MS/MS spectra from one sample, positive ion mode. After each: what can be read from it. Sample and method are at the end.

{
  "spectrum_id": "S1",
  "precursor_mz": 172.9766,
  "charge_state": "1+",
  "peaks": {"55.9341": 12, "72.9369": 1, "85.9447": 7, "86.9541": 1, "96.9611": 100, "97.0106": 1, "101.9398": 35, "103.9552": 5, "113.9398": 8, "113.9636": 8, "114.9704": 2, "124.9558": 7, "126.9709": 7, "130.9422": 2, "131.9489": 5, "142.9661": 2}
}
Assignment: Reads as inorganic or metal-containing ion. Estimated probability 0.80. Elutes at 0.6 min.

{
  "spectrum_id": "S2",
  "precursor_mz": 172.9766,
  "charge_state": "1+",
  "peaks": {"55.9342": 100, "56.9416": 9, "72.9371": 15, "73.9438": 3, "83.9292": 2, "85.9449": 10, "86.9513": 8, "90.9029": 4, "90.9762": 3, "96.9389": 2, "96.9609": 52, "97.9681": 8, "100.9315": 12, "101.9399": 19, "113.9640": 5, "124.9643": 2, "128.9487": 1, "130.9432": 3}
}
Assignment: Reads as inorganic or metal-containing ion. Estimated probability 0.80. Elutes at 0.6 min.

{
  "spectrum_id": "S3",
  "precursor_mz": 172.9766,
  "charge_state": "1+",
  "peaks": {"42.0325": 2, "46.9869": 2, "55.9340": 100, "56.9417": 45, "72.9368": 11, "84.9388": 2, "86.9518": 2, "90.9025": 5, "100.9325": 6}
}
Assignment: Reads as inorganic or metal-containing ion. Estimated probability 0.80. Elutes at 0.6 min.

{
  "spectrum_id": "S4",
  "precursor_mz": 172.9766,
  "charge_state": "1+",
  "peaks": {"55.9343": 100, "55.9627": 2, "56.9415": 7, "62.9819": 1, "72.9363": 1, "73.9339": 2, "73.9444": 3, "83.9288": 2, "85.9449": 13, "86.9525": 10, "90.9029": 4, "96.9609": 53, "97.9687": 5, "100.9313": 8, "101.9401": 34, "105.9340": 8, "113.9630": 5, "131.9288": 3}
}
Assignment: Reads as inorganic or metal-containing ion. Estimated probability 0.80. Elutes at 0.6 min.

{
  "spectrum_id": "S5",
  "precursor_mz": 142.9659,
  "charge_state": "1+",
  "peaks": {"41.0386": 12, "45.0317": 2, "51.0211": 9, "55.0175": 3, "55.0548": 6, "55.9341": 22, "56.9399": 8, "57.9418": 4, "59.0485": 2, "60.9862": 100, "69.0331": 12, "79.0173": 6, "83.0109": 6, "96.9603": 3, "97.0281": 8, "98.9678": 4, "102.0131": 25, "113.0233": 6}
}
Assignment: Tentative composition C3H5Cl2O2+. Some main peaks are unassigned, so the spectrum may be mixed. Elutes at 0.5 min.

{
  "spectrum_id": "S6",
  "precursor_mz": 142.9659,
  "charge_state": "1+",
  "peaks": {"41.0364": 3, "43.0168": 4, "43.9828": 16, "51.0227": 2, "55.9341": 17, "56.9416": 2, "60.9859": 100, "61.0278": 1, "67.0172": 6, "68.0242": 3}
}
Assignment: Tentative composition C3H5Cl2O2+. Some main peaks are unassigned, so the spectrum may be mixed. Elutes at 0.6 min.

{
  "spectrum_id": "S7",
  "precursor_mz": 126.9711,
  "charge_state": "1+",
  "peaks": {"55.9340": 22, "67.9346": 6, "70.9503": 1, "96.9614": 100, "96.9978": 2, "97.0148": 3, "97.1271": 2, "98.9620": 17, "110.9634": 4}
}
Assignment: Tentative composition C3H5Cl2O+. Estimated probability 0.61. Elutes at 0.6 min.
Annotated peaks: m/z 96.9614 C2H3Cl2+ (CH2O lost)
Structure candidates for C3H4Cl2O [M+H]+, most likely first: 0.44 3,3-dichlorooxetane, ClC1(Cl)COC1 | 0.03 Bis(chloromethyl) ketone, O=C(CCl)CCl | 0.53 not listed

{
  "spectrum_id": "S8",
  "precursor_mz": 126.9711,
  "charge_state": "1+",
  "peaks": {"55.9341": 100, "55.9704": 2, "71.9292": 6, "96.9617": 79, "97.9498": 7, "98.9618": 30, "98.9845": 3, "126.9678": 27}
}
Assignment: Reads as inorganic or metal-containing ion. Estimated probability 0.80. Elutes at 0.6 min.

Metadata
Organism or sample type: Aspergillus section Flavi
Instrument: Agilent Quadrupole Time-of-Flight LC/MS
Sample: time: 7 days; extract: isopropanol:ethyl acetate (1:3) with 1% formic acid; material: agar culture plugs; medium: Czapek yeast agar (CYA)
Title: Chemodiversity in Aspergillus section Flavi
